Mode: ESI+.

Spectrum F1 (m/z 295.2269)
79.0547: 11 C6H7+
81.0705: 34 C6H9+
83.0861: 21 C6H11+
85.0653: 13 C5H9O+
91.0548: 11 C7H7+
93.0704: 31 C7H9+
95.0860: 41 C7H11+
97.1017: 12 C7H13+
99.0445: 15 C5H7O2+
99.0809: 18 C6H11O+
105.0701: 13 C8H9+
107.0494: 17 C7H7O+
107.0859: 36 C8H11+
109.0651: 16 C7H9O+
109.1015: 25 C8H13+
119.0857: 18 C9H11+
121.1014: 41 C9H13+
123.0806: 20 C8H11O+
123.1172: 12 C9H15+
125.0597: 13 C7H9O2+
125.0962: 24 C8H13O+
127.1121: 13 C8H15O+
133.0649: 19 C9H9O+
133.1012: 14
135.0803: 12 C9H11O+
135.1169: 28 C10H15+
137.0961: 14 C9H13O+
137.1342: 11
149.1324: 18 C11H17+
152.1432: 13
177.1637: 34 C13H21+
209.1171: 33 C12H17O3+
211.0753: 100
212.0784: 18
277.1840: 14
277.2203: 29
ID: C18H31O3+; most likely C18H30O3 as [M+H]+. No structure assigned. Estimated probability 0.96. RT 261 s.

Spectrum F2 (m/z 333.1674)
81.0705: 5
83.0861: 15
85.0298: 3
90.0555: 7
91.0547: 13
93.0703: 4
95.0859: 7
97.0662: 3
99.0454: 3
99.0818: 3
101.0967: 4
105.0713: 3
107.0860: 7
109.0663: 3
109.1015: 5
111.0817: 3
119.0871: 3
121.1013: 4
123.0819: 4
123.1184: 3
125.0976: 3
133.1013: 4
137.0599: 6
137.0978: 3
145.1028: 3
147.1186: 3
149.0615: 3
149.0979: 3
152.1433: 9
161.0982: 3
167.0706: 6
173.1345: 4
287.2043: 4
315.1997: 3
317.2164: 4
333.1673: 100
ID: Tentative composition C17H26NaO5+. RT 261 s.

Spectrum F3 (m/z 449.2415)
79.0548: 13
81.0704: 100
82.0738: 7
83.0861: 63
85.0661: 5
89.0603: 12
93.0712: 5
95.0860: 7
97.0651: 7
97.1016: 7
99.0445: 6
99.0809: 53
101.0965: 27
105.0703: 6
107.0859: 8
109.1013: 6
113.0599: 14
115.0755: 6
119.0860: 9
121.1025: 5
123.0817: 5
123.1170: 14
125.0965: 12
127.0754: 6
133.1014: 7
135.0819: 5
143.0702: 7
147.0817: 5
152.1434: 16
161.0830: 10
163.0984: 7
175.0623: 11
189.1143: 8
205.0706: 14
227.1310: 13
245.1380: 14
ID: Fragments with one fitting formula: 152.1434 C10H18N+, 127.0754 C7H11O2+, 125.0965 C8H13O+, 123.1170 C9H15+, 119.0860 C9H11+, 115.0755 C6H11O2+, 113.0599 C6H9O2+, 109.1013 C8H13+, 107.0859 C8H11+, 105.0703 C8H9+, 101.0965 C6H13O+, 99.0809 C6H11O+, 99.0445 C5H7O2+, 97.1016 C7H13+, 97.0651 C6H9O+, 95.0860 C7H11+, 89.0603 C4H9O2+, 83.0861 C6H11+, 81.0704 C6H9+, 79.0548 C6H7+. RT 262 s.

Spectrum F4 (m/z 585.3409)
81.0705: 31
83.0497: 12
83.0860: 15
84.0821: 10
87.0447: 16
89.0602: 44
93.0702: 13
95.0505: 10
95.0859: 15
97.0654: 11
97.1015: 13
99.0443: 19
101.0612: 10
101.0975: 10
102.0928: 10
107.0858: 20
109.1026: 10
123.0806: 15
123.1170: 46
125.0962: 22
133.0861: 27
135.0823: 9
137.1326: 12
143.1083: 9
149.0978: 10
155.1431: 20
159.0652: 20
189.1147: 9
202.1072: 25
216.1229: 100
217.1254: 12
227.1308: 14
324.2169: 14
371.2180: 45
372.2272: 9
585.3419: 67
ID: Fragments with one fitting formula: 155.1431 C10H19O+, 137.1326 C10H17+, 125.0962 C8H13O+, 123.1170 C9H15+, 123.0806 C8H11O+, 107.0858 C8H11+, 99.0443 C5H7O2+, 97.1015 C7H13+, 97.0654 C6H9O+, 95.0859 C7H11+, 93.0702 C7H9+, 89.0602 C4H9O2+, 87.0447 C4H7O2+, 83.0860 C6H11+, 83.0497 C5H7O+, 81.0705 C6H9+. Possible markers: 89.0602 (polyethylene glycol unit). RT 262 s.

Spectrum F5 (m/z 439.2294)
81.0705: 9 C6H9+
83.0861: 9 C6H11+
89.0602: 22 C4H9O2+
93.0703: 7 C7H9+
95.0504: 4
95.0860: 11 C7H11+
97.0662: 4
97.1017: 7 C7H13+
99.0445: 5 C5H7O2+
101.0612: 5
105.0713: 5
107.0858: 9 C8H11+
109.0651: 6 C7H9O+
109.1015: 13 C8H13+
111.0808: 5 C7H11O+
113.0600: 29 C6H9O2+
114.0646: 4
119.0855: 5 C9H11+
121.0664: 4
121.1015: 5 C9H13+
123.0817: 5
123.1170: 6 C9H15+
125.0962: 9 C8H13O+
127.1120: 8 C8H15O+
133.0859: 15
133.1013: 9
137.1340: 6
151.1119: 7 C10H15O+
152.1436: 5
161.0959: 5 C11H13O+
179.1088: 4
239.1492: 10 C10H23O6+
405.2114: 10
421.1968: 8
423.2221: 9
439.2295: 100 precursor
ID: C21H36NaO8+; most likely C21H36O8 as [M+Na]+. No structure assigned. A better scan would help confirm this. Estimated probability 0.85. RT 262 s.

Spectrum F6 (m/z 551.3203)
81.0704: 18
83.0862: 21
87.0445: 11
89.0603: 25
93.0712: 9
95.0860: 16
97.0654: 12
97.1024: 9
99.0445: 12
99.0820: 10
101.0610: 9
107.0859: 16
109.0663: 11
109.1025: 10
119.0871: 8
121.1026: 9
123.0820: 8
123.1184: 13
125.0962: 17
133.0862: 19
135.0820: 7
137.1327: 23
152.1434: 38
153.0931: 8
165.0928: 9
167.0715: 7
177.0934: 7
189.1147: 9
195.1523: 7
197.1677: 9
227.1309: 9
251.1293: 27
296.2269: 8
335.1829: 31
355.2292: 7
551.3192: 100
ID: Fragments with one fitting formula: 152.1434 C10H18N+, 137.1327 C10H17+, 125.0962 C8H13O+, 107.0859 C8H11+, 99.0445 C5H7O2+, 97.0654 C6H9O+, 95.0860 C7H11+, 89.0603 C4H9O2+, 87.0445 C4H7O2+, 83.0862 C6H11+, 81.0704 C6H9+. Possible markers: 89.0603 (polyethylene glycol unit). RT 262 s.

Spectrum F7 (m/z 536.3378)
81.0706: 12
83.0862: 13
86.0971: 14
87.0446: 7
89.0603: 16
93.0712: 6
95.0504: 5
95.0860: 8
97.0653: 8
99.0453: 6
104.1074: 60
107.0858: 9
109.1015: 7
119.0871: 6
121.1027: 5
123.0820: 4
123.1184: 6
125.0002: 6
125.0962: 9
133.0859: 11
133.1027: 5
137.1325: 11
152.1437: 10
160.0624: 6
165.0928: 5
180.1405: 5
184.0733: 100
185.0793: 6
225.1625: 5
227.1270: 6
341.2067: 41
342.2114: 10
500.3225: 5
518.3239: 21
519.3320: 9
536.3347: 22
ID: Fragments with one fitting formula: 152.1437 C10H18N+, 137.1325 C10H17+, 125.0962 C8H13O+, 109.1015 C8H13+, 107.0858 C8H11+, 104.1074 C5H14NO+, 97.0653 C6H9O+, 95.0860 C7H11+, 89.0603 C4H9O2+, 87.0446 C4H7O2+, 86.0971 C5H12N+, 83.0862 C6H11+, 81.0706 C6H9+. Possible markers: 104.1074 (choline), 89.0603 (polyethylene glycol unit). RT 263 s.

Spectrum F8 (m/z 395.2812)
81.0705: 16 C6H9+
83.0862: 27 C6H11+
89.0603: 100
93.0703: 13 C7H9+
95.0861: 17 C7H11+
99.0446: 14 C5H7O2+
105.0702: 11 C8H9+
107.0858: 16 C8H11+
109.0652: 12 C7H9O+
109.1017: 24 C8H13+
121.0650: 16 C8H9O+
121.1014: 15 C9H13+
123.0807: 12 C8H11O+
125.0962: 29 C8H13O+
125.1327: 17 C9H17+
127.1119: 27 C8H15O+
133.0649: 25 C9H9O+
133.0860: 38
133.1012: 13
137.1325: 11 C10H17+
147.0803: 21 C10H11O+
149.0964: 11 C10H13O+
152.1434: 37
155.1068: 11 C9H15O2+
161.0960: 26 C11H13O+
165.0911: 11 C10H13O2+
175.1118: 24 C12H15O+
177.0550: 17 C10H9O3+
189.1301: 15
195.1254: 14
209.1171: 11 C12H17O3+
245.1898: 28 C17H25O+
289.2159: 43 C19H29O2+
290.2202: 15
377.3040: 15
395.2859: 21
ID: Tentative composition C23H39O5+. A better scan would help confirm this. Estimated probability 0.68. RT 263 s.

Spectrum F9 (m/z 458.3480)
81.0705: 22 C6H9+
83.0862: 47 C6H11+
89.0603: 50
93.0704: 16 C7H9+
95.0860: 18 C7H11+
97.1016: 12 C7H13+
99.0445: 16 C5H7O2+
99.0811: 10 C6H11O+
101.0965: 27 C6H13O+
107.0860: 18 C8H11+
109.1016: 100 C8H13+
113.0600: 11 C6H9O2+
116.0709: 16 C5H10NO2+
119.1070: 16 C6H15O2+
121.0651: 13 C8H9O+
121.1013: 12 C9H13+
123.0805: 10 C8H11O+
123.1171: 30 C9H15+
125.0963: 20 C8H13O+
127.1120: 98 C8H15O+
128.1153: 10
133.0861: 35
133.1028: 14
137.1325: 18 C10H17+
151.1116: 13 C10H15O+
165.0909: 12 C10H13O2+
180.1385: 14 C11H18NO+
198.1129: 13 C10H16NO3+
227.1276: 14 C12H19O4+
253.1432: 21
289.2165: 10
290.1482: 10
341.2446: 15
395.2792: 37 C23H39O5+
396.2819: 16
458.3509: 20 precursor
ID: Tentative composition C25H48NO6+. Estimated probability 0.58. RT 264 s.

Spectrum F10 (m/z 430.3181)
81.0705: 15 C6H9+
83.0861: 75 C6H11+
89.0602: 100
95.0860: 11 C7H11+
101.0965: 35 C6H13O+
107.0858: 8 C8H11+
119.0858: 13 C9H11+
119.1070: 42 C6H15O2+
121.0650: 17 C8H9O+
123.1170: 10 C9H15+
125.0963: 10 C8H13O+
125.1326: 27 C9H17+
133.0649: 34 C9H9O+
133.0860: 48
134.0685: 8
137.1325: 27 C10H17+
147.0805: 23 C10H11O+
152.1433: 17 C10H18N+
161.0960: 23 C11H13O+
162.1122: 14 C7H16NO3+
165.0908: 9 C10H13O2+
175.1117: 24 C12H15O+
177.1144: 17
180.1382: 14 C11H18NO+
189.1298: 9
197.1651: 14
198.1489: 15 C11H20NO2+
227.1273: 8 C12H19O4+
245.1900: 35
271.1537: 17 C14H23O5+
289.2159: 66
290.2194: 15
313.2119: 62
341.2434: 29
395.2794: 68 C23H39O5+
396.2825: 23
ID: Tentative composition C23H44NO6+. A better scan would help confirm this. Estimated probability 0.54. RT 264 s.

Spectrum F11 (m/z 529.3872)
81.0705: 20 C6H9+
83.0497: 7 C5H7O+
83.0861: 25 C6H11+
84.0814: 7 C5H10N+
87.0446: 4 C4H7O2+
89.0602: 13
93.0706: 3 C7H9+
95.0496: 3 C6H7O+
95.0860: 6 C7H11+
97.0653: 3 C6H9O+
97.1026: 3
99.0445: 5 C5H7O2+
99.0809: 6 C6H11O+
101.0601: 5 C5H9O2+
107.0858: 4 C8H11+
109.0662: 3
109.1015: 10 C8H13+
119.0858: 3 C9H11+
121.1026: 3
123.1170: 37 C9H15+
124.1217: 4
125.0962: 7 C8H13O+
127.1119: 7 C8H15O+
133.0860: 10
137.1327: 3 C10H17+
140.1434: 72 C9H18N+
141.1467: 7
143.1082: 3
156.1385: 3 C9H18NO+
212.1674: 3
305.1592: 4 C14H25O7+
342.2636: 28 C19H36NO4+
343.2669: 8
482.3839: 27
483.3874: 9
529.3854: 100 precursor
ID: Tentative composition C28H53N2O7+. A better scan would help confirm this. Estimated probability 0.54. RT 264 s.

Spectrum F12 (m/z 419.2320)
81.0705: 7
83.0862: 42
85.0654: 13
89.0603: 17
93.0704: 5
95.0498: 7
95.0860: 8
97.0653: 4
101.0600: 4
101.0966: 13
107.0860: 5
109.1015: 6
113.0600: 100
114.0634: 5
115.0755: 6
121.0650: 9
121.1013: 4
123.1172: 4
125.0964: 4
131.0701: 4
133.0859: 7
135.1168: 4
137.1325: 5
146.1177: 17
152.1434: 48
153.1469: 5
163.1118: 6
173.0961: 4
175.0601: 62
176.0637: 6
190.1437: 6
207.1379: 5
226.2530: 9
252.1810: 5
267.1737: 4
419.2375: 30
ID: Fragments with one fitting formula: 163.1118 C11H15O+, 152.1434 C10H18N+, 146.1177 C7H16NO2+, 137.1325 C10H17+, 121.0650 C8H9O+, 115.0755 C6H11O2+, 113.0600 C6H9O2+, 109.1015 C8H13+, 101.0966 C6H13O+, 95.0860 C7H11+, 95.0498 C6H7O+, 93.0704 C7H9+, 89.0603 C4H9O2+, 85.0654 C5H9O+, 83.0862 C6H11+, 81.0705 C6H9+. Possible markers: 89.0603 (polyethylene glycol unit). Ranked ion formulas (unconfirmed): C18H35N4O5S+ (97% of fragment height). RT 265 s.

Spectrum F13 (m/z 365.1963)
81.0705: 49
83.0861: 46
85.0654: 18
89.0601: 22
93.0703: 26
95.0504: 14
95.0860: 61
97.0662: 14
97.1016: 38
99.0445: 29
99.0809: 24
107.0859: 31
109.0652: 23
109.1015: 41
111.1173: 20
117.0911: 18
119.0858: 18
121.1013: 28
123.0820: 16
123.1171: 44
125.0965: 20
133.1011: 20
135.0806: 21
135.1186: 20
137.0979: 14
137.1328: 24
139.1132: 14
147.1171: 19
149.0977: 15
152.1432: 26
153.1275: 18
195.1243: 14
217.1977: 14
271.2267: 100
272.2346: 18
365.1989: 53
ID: Fragments with one fitting formula: 153.1275 C10H17O+, 152.1432 C10H18N+, 147.1171 C11H15+, 137.1328 C10H17+, 135.0806 C9H11O+, 125.0965 C8H13O+, 123.1171 C9H15+, 121.1013 C9H13+, 119.0858 C9H11+, 117.0911 C6H13O2+, 111.1173 C8H15+, 109.1015 C8H13+, 109.0652 C7H9O+, 107.0859 C8H11+, 99.0809 C6H11O+, 99.0445 C5H7O2+, 97.1016 C7H13+, 95.0860 C7H11+, 93.0703 C7H9+, 89.0601 C4H9O2+, 85.0654 C5H9O+, 83.0861 C6H11+, 81.0705 C6H9+. Possible markers: 89.0601 (polyethylene glycol unit). RT 265 s.

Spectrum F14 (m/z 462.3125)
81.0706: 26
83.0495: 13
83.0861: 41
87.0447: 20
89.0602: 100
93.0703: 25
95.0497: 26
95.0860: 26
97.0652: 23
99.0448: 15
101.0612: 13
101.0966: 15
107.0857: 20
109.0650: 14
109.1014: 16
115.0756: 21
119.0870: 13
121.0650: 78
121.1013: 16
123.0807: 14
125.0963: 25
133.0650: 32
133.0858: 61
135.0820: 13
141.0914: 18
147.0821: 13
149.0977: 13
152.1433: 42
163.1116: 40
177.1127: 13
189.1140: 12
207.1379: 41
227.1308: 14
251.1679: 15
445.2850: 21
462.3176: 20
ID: Fragments with one fitting formula: 152.1433 C10H18N+, 141.0914 C8H13O2+, 125.0963 C8H13O+, 123.0807 C8H11O+, 121.1013 C9H13+, 121.0650 C8H9O+, 115.0756 C6H11O2+, 109.1014 C8H13+, 109.0650 C7H9O+, 107.0857 C8H11+, 101.0966 C6H13O+, 99.0448 C5H7O2+, 97.0652 C6H9O+, 95.0860 C7H11+, 95.0497 C6H7O+, 93.0703 C7H9+, 89.0602 C4H9O2+, 87.0447 C4H7O2+, 83.0861 C6H11+, 83.0495 C5H7O+, 81.0706 C6H9+. Possible markers: 89.0602 (polyethylene glycol unit). RT 265 s.

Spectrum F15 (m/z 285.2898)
81.0705: 11 C6H9+
83.0862: 7 C6H11+
86.0978: 3
91.0546: 7 C7H7+
93.0704: 5 C7H9+
95.0503: 3
95.0861: 14 C7H11+
97.0662: 4
97.1025: 3
99.0810: 5 C6H11O+
105.0712: 3
107.0859: 6 C8H11+
109.1015: 8 C8H13+
111.0819: 3
119.0869: 4
121.1025: 4
123.0820: 3
123.1172: 6 C9H15+
125.0977: 3
128.1086: 4
131.0873: 5
133.1014: 5
135.1189: 3
137.1345: 3
147.1187: 3
165.0931: 3
183.1773: 3
188.1306: 4
189.1305: 4
240.1987: 4
240.2096: 5
240.2321: 100 C15H30NO+
241.2356: 23
245.0785: 11
253.0895: 3
285.2898: 63 precursor
ID: [M+H]+ of C17H36N2O; a weak lead is N-[3-(Dimethylamino)propyl]dodecanamide, CCCCCCCCCCCC(=O)NCCCN(C)C or something close to it. A better scan would help confirm this. Estimated probability 0.53. RT 265 s.
Structure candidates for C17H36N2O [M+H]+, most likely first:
  53% N-[3-(Dimethylamino)propyl]dodecanamide, CCCCCCCCCCCC(=O)NCCCN(C)C
  10% N-[2-(dimethylamino)ethyl]tridecanamide, CCCCCCCCCCCCC(=O)NCCN(C)C
  6% N-[3-(ethylamino)propyl]dodecanamide, CCCCCCCCCCCC(=O)NCCCNCC
  31% other

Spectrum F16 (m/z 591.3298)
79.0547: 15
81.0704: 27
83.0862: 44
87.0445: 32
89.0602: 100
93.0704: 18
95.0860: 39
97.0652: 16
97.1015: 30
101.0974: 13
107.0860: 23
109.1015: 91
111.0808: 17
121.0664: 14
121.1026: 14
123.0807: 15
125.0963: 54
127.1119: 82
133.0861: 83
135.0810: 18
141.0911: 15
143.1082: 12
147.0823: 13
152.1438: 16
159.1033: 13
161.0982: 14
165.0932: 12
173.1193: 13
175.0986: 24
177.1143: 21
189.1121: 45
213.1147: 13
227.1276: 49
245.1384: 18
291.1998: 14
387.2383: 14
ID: Fragments with one fitting formula: 152.1438 C10H18N+, 141.0911 C8H13O2+, 135.0810 C9H11O+, 127.1119 C8H15O+, 125.0963 C8H13O+, 123.0807 C8H11O+, 111.0808 C7H11O+, 109.1015 C8H13+, 107.0860 C8H11+, 97.1015 C7H13+, 97.0652 C6H9O+, 95.0860 C7H11+, 93.0704 C7H9+, 89.0602 C4H9O2+, 87.0445 C4H7O2+, 83.0862 C6H11+, 81.0704 C6H9+, 79.0547 C6H7+. Possible markers: 89.0602 (polyethylene glycol unit). RT 266 s.

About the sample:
Listed for the study as a whole: Homo sapiens, environmental samples
Acquired on: Orbitrap (Q-Exactive)
Study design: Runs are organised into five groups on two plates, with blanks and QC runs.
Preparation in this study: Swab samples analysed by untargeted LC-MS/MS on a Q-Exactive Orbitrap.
Material: swab
